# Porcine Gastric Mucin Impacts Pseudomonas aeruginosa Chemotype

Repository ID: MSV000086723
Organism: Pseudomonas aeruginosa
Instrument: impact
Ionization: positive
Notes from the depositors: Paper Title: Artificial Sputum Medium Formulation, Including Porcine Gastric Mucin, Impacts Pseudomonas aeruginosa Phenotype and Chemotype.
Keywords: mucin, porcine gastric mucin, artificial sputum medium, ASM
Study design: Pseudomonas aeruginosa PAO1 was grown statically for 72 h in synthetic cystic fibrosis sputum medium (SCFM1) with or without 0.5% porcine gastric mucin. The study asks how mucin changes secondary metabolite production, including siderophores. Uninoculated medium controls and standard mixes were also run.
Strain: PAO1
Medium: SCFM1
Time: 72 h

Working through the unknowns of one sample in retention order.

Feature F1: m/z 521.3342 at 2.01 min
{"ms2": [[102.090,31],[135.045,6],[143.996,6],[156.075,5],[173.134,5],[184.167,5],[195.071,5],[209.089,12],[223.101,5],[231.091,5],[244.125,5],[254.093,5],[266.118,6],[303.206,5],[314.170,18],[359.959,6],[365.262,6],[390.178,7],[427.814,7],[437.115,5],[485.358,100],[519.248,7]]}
Neutral losses: HCl to 485.358. Small ions: 156.075 C6H10N3O2+.

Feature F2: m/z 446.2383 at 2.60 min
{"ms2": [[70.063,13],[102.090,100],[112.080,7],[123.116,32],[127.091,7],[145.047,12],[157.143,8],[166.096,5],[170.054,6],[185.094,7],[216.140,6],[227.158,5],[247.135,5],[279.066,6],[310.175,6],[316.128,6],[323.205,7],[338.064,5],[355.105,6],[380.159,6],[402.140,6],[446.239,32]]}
Small ions: 166.096 C8H12N3O+, 123.116 C9H15+.

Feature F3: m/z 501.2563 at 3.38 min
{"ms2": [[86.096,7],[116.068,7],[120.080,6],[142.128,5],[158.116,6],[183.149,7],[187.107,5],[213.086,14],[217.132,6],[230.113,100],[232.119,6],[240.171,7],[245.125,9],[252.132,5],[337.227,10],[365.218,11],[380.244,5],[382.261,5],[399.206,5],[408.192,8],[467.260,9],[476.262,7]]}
Small ions: 120.080 C8H10N+, 86.096 C5H12N+.

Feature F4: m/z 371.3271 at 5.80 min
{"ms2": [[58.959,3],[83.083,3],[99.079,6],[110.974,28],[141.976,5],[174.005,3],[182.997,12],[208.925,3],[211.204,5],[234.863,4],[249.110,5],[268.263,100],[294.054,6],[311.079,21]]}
Ion formula probably C21H43N2O3+.

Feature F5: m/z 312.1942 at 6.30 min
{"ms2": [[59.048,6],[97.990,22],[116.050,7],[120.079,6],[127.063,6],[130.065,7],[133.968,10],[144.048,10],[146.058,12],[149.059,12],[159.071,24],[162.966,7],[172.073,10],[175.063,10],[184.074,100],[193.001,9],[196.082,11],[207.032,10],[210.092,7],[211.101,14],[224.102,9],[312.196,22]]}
Tentative formulas, best first: C20H26NO2+ (38% of fragment height). Small ions: 130.065 C9H8N+, 116.050 C8H6N+.

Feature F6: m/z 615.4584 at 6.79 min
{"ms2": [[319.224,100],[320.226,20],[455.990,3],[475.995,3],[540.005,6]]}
Ion formula probably C36H64NaO6+.

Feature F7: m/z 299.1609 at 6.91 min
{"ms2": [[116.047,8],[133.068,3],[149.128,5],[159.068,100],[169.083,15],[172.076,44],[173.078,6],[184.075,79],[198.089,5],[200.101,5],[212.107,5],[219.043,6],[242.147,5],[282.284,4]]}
Tentative formulas, best first: C15H19N6O+ (65% of fragment height). Small ions: 149.128 C6H17N2O2+.

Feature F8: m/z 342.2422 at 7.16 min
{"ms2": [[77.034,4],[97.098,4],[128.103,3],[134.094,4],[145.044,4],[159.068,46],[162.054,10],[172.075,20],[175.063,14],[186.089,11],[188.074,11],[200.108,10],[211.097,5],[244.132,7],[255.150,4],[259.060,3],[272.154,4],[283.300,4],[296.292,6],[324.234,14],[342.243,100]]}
Ion formula probably C22H32NO2+. A better scan would help confirm this.

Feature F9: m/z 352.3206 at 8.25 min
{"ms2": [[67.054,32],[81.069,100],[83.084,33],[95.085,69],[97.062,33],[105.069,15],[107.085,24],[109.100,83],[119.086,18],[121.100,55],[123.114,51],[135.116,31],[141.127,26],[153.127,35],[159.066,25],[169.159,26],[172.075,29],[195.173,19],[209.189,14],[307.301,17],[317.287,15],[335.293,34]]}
Ion formula C22H42NO2+; adduct and structure open.

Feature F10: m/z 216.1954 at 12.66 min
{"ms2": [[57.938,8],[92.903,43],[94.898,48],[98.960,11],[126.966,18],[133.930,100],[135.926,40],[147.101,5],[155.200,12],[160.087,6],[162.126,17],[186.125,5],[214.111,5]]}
Ion formula probably C12H26NO2+. Some main peaks are unassigned, so the spectrum may be mixed.
